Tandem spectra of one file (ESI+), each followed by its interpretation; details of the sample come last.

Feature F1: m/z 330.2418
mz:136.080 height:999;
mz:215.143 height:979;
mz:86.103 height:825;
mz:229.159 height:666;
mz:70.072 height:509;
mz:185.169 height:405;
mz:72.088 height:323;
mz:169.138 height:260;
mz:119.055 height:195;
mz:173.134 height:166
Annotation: Ion formula probably C16H32N3O4+. This scan alone may not settle the call. Much of the strong signal is not assigned to this ion. Elutes at 3.1 min.

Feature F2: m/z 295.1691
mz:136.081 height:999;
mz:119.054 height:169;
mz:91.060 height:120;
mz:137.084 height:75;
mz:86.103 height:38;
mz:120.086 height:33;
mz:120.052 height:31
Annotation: Ion formula probably C15H23N2O4+. This scan alone may not settle the call. Much of the strong signal is not assigned to this ion. Elutes at 2.9 min.

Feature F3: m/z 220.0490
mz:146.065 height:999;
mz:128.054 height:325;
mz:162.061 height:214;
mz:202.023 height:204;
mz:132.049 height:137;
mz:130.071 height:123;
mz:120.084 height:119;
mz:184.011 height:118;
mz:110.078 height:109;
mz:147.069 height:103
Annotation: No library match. Candidate ion formulas, none certain: C8H14NO2S2+ (score 0.08, explains 48%). Elutes at 3.1 min.

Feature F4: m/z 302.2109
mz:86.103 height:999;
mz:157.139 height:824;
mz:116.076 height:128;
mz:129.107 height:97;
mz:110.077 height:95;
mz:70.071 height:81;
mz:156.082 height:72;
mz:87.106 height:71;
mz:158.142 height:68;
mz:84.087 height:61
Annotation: Ion formula probably C14H28N3O4+. This scan alone may not settle the call. Much of the strong signal is not assigned to this ion. Elutes at 2.9 min.

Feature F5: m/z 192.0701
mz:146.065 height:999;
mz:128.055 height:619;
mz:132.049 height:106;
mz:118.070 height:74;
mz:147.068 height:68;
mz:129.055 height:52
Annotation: [M+H]+ of C7H13NO3S; best candidate, uncertain: N-acetyl-dl-methionine, CSCCC(NC(C)=O)C(=O)O. Likely class: Carboxylic acids and derivatives. Elutes at 3.0 min.
Assigned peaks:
118.070: C5H12NS+ loss of C2H2O3
128.055: C6H10NS+ loss of CH2O2 + H2O
129.055: C6H9O3+ loss of CH5NS
132.049: C5H10NOS+ loss of C2H4O2
146.065: C6H12NOS+ loss of CH2O2
Chance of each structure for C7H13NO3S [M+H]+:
N-acetyl-dl-methionine, CSCCC(NC(C)=O)C(=O)O, p=0.52
CC(=O)CNC(CCS)C(=O)O, p=0.05
not listed, p=0.43

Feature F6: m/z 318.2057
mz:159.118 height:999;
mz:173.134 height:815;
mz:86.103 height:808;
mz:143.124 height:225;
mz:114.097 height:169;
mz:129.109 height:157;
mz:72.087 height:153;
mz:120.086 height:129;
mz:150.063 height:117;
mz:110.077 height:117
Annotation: Ion formula C14H28N3O5+; adduct and structure open. This scan alone may not settle the call. Elutes at 3.0 min.

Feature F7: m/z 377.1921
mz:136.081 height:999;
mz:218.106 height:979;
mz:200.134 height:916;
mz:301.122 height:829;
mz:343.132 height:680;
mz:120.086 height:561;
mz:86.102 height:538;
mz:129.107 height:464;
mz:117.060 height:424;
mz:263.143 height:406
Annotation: Ion formula C16H29N2O8+; adduct and structure open. This scan alone may not settle the call. Much of the strong signal is not assigned to this ion. Elutes at 3.0 min.

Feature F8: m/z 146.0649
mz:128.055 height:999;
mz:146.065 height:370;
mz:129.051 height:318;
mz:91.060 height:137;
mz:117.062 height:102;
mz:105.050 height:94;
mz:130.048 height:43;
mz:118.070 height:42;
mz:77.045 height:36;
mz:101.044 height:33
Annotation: Ion C6H12NOS+, likely [M+H]+ of C6H11NOS; structure open. This scan alone may not settle the call. Elutes at 3.0 min.
Assigned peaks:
118.070: C5H12NS+ loss of CO
128.055: C6H10NS+ loss of H2O
146.065: C6H12NOS+ (precursor)

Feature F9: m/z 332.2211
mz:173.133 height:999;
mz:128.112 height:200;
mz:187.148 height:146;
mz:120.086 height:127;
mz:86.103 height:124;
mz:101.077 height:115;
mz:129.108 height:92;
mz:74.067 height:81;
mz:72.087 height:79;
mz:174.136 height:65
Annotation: Ion C15H30N3O5+, likely [M+H]+ of C15H29N3O5; structure open. This scan alone may not settle the call. Elutes at 2.9 min.
Assigned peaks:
173.133: C13H17+ loss of C2H13N3O5
187.148: C14H19+ loss of CH11N3O5

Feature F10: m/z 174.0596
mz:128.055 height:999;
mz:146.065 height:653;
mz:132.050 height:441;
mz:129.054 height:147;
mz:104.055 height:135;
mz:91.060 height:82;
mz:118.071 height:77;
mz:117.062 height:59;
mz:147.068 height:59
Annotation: Ion formula probably C7H12NO2S+. Elutes at 3.1 min.
Assigned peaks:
128.055: C6H10NS+ loss of CH2O2
132.050: C5H10NOS+ loss of C2H2O
146.065: C6H12NOS+ loss of CO
Chance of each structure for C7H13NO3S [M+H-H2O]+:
N-acetyl-dl-methionine, CSCCC(NC(C)=O)C(=O)O, p=0.21
not listed, p=0.79

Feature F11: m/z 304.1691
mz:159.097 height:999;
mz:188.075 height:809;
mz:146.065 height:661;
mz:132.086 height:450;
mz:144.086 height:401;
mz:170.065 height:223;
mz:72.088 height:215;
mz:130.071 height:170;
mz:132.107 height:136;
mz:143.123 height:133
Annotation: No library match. Candidate ion formulas, none certain: C13H26N3O3S+ (score 0.79, explains 64%). Top candidate: [M+H]+ of C13H25N3O3S. If C13H26N3O3S+: fragment formulas: 188.075 C8H14NO2S+, 170.065 C8H12NOS+, 159.097 C7H15N2S+, 146.065 C6H12NOS+, 144.086 C7H14NS+, 132.086 C6H14NS+, 130.071 C6H12NS+. Elutes at 3.0 min.

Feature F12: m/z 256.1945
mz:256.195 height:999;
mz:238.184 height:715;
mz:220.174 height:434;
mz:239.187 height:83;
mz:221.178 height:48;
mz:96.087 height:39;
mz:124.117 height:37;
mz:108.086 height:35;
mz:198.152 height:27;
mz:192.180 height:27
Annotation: Ion formula probably C14H26NO3+. This scan alone may not settle the call. Elutes at 3.0 min.

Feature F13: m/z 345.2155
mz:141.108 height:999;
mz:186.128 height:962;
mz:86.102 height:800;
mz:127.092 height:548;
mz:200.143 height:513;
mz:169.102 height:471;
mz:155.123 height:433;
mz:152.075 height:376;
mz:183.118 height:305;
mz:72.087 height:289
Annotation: Ion formula C15H29N4O5+; adduct and structure open. This scan alone may not settle the call. Much of the strong signal is not assigned to this ion. Elutes at 2.9 min.

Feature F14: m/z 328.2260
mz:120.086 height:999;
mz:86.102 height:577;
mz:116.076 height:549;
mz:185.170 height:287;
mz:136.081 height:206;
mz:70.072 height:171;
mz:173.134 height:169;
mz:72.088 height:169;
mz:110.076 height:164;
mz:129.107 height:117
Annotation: Ion formula probably C16H30N3O4+. This scan alone may not settle the call. Much of the strong signal is not assigned to this ion. Elutes at 2.9 min.

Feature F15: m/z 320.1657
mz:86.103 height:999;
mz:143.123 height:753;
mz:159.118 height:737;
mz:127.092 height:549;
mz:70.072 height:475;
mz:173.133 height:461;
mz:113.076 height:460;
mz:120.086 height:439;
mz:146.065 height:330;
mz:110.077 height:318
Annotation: Ion formula probably C13H26N3O4S+. This scan alone may not settle the call. Much of the strong signal is not assigned to this ion. Elutes at 3.0 min.

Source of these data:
Organism or sample type: Mus musculus
Instrument: impact
Health: Chagas disease (infected)
Treatment: Trypanosoma cruzi infection (CL+Luc)
Extract: 50% methanol
Infection phase: post
Time: day 17 post-infection
Latitude and longitude as deposited: 32.84 N, 117.26 W
Method: LC-MS C18 positive ESI, maXis Impact
Material: feces
